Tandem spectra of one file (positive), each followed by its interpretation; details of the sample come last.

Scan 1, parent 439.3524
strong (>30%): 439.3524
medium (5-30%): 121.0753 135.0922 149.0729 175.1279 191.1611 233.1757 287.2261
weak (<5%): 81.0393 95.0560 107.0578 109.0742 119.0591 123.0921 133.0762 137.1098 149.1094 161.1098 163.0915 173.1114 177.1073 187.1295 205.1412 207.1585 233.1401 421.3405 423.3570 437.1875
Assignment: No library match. Formula: undetermined. Neutral losses: H2O to 421.3405. Low-mass fragments fit 133.0762 C8H9N2+, 123.0921 C7H11N2+. Elutes at 6.7 min.

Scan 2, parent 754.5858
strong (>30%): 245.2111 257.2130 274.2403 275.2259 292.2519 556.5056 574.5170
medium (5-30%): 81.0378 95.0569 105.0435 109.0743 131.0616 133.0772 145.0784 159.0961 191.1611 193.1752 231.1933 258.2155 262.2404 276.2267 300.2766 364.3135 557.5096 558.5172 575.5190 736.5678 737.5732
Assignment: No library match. Formula: undetermined. Elutes at 6.8 min.

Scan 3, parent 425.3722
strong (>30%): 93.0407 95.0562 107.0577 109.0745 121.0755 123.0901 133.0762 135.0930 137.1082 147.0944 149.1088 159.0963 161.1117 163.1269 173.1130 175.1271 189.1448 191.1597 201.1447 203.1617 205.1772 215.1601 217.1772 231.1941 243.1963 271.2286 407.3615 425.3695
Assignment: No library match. Formula: undetermined. Neutral losses: H2O to 407.3615. Low-mass fragments fit 133.0762 C8H9N2+, 121.0755 C7H9N2+. Elutes at 6.7 min.

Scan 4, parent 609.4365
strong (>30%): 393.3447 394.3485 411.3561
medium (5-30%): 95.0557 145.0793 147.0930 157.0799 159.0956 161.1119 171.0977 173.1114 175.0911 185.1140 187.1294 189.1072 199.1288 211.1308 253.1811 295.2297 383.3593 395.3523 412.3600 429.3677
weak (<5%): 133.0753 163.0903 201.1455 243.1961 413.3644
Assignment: Best ion formula, uncertain: C35H61O8+. Another ion of the same compound would help confirm this. Some main peaks are unassigned, so the spectrum may be mixed. Elutes at 6.2 min.

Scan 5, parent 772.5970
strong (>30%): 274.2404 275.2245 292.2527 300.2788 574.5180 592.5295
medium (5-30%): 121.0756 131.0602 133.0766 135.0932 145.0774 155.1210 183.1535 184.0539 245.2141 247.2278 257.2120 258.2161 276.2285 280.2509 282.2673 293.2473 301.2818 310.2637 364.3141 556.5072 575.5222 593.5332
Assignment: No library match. Formula: undetermined. Low-mass fragments fit 131.0602 C8H7N2+, 121.0756 C7H9N2+. Elutes at 6.8 min.

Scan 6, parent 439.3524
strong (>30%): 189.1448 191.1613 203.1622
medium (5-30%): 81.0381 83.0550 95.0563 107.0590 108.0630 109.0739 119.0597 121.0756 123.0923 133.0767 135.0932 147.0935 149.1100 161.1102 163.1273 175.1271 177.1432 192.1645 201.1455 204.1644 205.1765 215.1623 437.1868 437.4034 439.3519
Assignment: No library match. Formula: undetermined. Low-mass fragments fit 121.0756 C7H9N2+. Elutes at 6.0 min.

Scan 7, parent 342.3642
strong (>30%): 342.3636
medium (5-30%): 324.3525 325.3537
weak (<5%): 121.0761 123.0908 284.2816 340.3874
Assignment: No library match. Formula: undetermined. Neutral losses: H2O to 324.3525. Low-mass fragments fit 121.0761 C7H9N2+. Elutes at 6.4 min.

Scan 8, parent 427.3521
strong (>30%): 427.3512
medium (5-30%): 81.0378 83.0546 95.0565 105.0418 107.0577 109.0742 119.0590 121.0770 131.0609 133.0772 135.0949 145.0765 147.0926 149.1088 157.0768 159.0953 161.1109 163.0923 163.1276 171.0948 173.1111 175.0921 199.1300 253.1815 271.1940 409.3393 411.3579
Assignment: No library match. Formula: undetermined. Low-mass fragments fit 145.0765 C9H9N2+. Elutes at 6.9 min.

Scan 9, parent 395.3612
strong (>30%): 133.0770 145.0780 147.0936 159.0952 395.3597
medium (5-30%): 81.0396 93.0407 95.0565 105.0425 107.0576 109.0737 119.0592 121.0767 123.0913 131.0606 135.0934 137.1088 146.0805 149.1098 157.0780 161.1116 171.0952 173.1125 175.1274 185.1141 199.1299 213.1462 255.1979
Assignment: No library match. Formula: undetermined. Low-mass fragments fit 131.0606 C8H7N2+, 123.0913 C7H11N2+. Elutes at 6.9 min.

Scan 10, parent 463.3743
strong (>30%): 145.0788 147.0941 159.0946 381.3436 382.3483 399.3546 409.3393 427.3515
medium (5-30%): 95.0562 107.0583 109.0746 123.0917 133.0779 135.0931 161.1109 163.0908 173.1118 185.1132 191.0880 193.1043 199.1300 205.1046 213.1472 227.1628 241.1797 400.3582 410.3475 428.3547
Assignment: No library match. Formula: undetermined. Neutral losses: 2 H2O to 427.3515. Low-mass fragments fit 123.0917 C7H11N2+. Elutes at 6.6 min.

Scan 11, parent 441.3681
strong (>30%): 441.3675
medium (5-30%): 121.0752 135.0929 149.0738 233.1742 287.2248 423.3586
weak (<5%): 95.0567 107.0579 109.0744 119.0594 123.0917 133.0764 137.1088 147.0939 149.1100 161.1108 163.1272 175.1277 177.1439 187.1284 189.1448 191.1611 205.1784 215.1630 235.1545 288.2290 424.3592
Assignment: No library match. Formula: undetermined. Low-mass fragments fit 133.0764 C8H9N2+, 123.0917 C7H11N2+. Elutes at 6.6 min.

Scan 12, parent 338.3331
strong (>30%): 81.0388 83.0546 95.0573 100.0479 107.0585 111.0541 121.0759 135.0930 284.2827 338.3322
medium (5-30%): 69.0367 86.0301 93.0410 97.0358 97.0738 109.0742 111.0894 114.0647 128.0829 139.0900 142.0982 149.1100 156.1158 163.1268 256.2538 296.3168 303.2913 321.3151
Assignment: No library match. Formula: undetermined. Low-mass fragments fit 121.0759 C7H9N2+. Elutes at 6.9 min.

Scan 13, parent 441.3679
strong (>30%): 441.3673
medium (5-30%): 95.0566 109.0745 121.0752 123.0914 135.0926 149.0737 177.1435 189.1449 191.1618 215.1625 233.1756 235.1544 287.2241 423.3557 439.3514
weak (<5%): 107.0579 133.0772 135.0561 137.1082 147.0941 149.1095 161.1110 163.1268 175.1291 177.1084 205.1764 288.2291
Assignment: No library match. Formula: undetermined. Neutral losses: H2O to 423.3557. Low-mass fragments fit 123.0914 C7H11N2+. Elutes at 6.7 min.

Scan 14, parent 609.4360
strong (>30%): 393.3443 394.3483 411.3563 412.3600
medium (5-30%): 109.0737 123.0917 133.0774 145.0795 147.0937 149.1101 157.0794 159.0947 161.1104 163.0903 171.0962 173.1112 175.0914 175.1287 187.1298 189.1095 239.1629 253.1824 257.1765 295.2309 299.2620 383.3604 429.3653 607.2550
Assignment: Best ion formula, uncertain: C35H61O8+. Another ion of the same compound would help confirm this. Some main peaks are unassigned, so the spectrum may be mixed. Elutes at 6.1 min.

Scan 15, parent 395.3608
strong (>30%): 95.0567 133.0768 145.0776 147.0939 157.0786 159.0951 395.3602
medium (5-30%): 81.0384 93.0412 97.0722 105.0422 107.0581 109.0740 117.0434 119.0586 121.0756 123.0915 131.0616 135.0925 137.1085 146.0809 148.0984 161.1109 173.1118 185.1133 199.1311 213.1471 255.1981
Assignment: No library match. Formula: undetermined. Low-mass fragments fit 123.0915 C7H11N2+, 121.0756 C7H9N2+. Elutes at 6.8 min.

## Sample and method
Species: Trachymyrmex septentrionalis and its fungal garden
Instrument: impact HD
Latitude and longitude as deposited: 34.93 N, 79.35 W
Extract: dichloromethane:methanol 2:1
Material: fungus garden
Title: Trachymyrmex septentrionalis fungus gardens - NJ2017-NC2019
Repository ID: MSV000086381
